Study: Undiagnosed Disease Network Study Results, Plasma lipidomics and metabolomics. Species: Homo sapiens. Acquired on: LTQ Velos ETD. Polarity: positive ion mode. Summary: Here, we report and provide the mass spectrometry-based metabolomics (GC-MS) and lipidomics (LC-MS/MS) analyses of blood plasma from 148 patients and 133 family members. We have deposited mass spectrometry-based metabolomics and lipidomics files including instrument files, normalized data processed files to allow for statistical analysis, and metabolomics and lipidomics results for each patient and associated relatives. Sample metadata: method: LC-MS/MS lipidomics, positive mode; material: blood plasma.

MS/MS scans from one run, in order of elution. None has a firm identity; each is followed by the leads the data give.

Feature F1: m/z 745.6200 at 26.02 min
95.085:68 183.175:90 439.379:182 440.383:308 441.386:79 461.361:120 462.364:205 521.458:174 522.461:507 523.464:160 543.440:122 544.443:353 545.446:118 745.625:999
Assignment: Small ions: 95.085 C7H11+. No confident formula. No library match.

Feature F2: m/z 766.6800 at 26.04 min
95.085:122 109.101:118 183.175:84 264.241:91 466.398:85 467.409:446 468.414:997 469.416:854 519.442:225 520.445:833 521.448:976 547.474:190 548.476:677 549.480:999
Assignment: Ion formula C47H90NO6+; adduct and structure open. The selected precursor is its M+2 isotope peak.

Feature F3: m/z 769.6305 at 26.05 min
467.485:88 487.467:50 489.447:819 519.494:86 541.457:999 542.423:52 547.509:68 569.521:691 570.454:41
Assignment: Ion formula C47H86NaO6+; adduct and structure open. This scan alone may not settle the call.

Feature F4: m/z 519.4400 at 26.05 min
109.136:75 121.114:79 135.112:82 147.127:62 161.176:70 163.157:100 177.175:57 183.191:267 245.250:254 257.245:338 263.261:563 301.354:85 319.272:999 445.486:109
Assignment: Ion formula C33H59O4+; adduct and structure open. This scan alone may not settle the call.

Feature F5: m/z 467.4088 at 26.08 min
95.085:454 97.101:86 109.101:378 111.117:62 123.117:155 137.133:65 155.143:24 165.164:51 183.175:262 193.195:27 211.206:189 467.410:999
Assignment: Ion formula probably C29H55O4+. Likely class: Glycerolipids.
Fragment ions: 467.410 C29H55O4+ precursor; 211.206 C14H27O+; 193.195 C14H25+; 183.175 C12H23O+; 165.164 C12H21+; 155.143 C10H19O+; 137.133 C10H17+; 123.117 C9H15+; 111.117 C8H15+; 109.101 C8H13+; 97.101 C7H13+; 95.085 C7H11+

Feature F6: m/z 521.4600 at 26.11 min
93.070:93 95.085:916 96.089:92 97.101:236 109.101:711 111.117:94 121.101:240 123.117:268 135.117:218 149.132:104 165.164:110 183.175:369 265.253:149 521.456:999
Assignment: Small ions: 165.164 C12H21+, 149.132 C11H17+, 135.117 C10H15+, 123.117 C9H15+, 121.101 C9H13+, 111.117 C8H15+, 109.101 C8H13+, 97.101 C7H13+, 95.085 C7H11+, 93.070 C7H9+. No confident formula. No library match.

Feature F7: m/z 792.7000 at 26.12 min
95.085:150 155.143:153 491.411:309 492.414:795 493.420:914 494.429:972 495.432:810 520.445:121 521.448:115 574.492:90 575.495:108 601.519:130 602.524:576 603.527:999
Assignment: Small ions: 155.143 C10H19O+, 95.085 C7H11+. No confident formula. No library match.

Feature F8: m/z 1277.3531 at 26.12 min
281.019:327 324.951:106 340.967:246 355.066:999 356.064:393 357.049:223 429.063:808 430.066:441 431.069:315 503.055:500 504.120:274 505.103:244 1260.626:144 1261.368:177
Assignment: Likely siloxane background ion. This scan alone may not settle the call.

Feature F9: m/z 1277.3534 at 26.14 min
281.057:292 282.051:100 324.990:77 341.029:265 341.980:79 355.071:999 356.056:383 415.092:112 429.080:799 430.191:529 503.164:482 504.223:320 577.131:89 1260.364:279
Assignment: Likely siloxane background ion. This scan alone may not settle the call.

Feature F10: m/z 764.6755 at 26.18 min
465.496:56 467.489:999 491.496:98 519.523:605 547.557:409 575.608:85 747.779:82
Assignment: Ion formula C47H90NO6+; adduct and structure open. This scan alone may not settle the call.

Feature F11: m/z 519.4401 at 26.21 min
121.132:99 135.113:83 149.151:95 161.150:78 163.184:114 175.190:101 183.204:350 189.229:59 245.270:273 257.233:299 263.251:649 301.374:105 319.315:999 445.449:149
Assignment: Ion formula C33H59O4+; adduct and structure open. This scan alone may not settle the call.

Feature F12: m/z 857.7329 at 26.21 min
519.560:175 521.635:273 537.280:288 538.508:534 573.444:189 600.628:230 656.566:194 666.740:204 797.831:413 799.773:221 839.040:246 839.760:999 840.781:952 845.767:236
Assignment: Ion formula probably C53H97N2O6+. This ion alone may not settle the call.

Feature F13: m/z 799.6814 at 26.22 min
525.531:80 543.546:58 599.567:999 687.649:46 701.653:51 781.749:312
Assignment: Ion formula probably C51H91O6+. This ion alone may not settle the call. Much of the strong signal is not assigned to this ion.

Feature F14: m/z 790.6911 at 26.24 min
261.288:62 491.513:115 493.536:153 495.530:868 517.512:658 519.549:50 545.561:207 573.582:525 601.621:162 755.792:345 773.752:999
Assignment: Ion formula probably C49H92NO6+. This scan alone may not settle the call.

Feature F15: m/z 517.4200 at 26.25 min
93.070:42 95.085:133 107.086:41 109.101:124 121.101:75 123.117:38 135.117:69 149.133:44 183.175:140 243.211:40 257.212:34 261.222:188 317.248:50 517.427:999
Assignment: Small ions: 149.133 C11H17+, 135.117 C10H15+, 123.117 C9H15+, 121.101 C9H13+, 109.101 C8H13+, 107.086 C8H11+, 95.085 C7H11+, 93.070 C7H9+. Candidate ion formulas, none certain: C28H57N2O6+ (95% of fragment height). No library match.

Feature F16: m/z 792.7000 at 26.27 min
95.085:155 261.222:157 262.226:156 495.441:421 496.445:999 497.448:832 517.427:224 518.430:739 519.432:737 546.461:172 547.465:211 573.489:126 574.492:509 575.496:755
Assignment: Small ions: 95.085 C7H11+. No confident formula. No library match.

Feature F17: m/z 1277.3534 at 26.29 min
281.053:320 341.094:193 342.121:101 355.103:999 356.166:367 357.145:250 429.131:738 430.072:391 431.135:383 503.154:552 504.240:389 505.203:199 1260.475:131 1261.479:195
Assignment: Likely siloxane background ion. This scan alone may not settle the call.

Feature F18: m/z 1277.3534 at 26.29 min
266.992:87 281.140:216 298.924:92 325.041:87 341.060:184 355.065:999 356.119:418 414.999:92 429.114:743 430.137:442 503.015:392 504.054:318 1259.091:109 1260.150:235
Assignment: Likely siloxane background ion. This scan alone may not settle the call.

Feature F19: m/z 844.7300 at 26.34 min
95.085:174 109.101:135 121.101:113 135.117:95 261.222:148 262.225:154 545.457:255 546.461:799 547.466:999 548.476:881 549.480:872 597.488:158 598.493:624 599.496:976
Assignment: Ion formula probably C53H96NO6+. The selected precursor is its M+2 isotope peak.

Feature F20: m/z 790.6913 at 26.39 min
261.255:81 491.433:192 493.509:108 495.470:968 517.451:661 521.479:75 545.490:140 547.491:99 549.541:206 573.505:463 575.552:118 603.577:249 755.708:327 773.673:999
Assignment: Ion formula probably C49H92NO6+.

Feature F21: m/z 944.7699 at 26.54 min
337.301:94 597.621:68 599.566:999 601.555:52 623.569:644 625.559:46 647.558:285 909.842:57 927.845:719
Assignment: Ion formula C61H102NO6+; adduct and structure open. This scan alone may not settle the call.

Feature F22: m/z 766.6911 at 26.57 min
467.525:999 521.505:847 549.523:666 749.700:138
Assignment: Ion formula probably C47H92NO6+.

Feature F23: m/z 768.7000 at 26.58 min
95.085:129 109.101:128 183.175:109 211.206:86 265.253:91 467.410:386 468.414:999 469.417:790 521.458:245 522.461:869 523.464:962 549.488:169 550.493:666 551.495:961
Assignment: Ion formula probably C47H92NO6+. The selected precursor is its M+2 isotope peak.

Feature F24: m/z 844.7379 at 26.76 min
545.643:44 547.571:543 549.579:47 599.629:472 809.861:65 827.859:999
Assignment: Ion formula probably C53H98NO6+. This scan alone may not settle the call.

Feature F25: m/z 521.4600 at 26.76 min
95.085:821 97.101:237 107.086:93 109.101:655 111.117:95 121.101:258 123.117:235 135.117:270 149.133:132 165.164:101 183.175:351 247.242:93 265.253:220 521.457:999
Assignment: Small ions: 165.164 C12H21+, 149.133 C11H17+, 135.117 C10H15+, 123.117 C9H15+, 121.101 C9H13+, 111.117 C8H15+, 109.101 C8H13+, 107.086 C8H11+, 97.101 C7H13+, 95.085 C7H11+. No confident formula. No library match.

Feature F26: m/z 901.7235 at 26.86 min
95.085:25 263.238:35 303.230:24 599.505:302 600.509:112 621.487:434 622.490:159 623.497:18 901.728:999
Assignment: Ion formula probably C57H98NaO6+.
Fragment ions: 901.728 C57H98NaO6+ precursor; 599.505 C39H67O4+; 303.230 C18H32NaO2+; 263.238 C18H31O+; 95.085 C7H11+

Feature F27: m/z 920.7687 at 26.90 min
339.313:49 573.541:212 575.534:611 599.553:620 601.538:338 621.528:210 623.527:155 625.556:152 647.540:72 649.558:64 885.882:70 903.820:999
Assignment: Ion formula probably C59H102NO6+.

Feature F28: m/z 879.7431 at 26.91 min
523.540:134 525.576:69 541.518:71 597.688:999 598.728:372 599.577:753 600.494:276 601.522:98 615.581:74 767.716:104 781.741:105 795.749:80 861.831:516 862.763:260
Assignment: Ion formula probably C57H99O6+.

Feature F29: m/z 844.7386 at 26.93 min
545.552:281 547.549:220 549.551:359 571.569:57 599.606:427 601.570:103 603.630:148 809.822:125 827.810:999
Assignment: Ion formula probably C53H98NO6+.
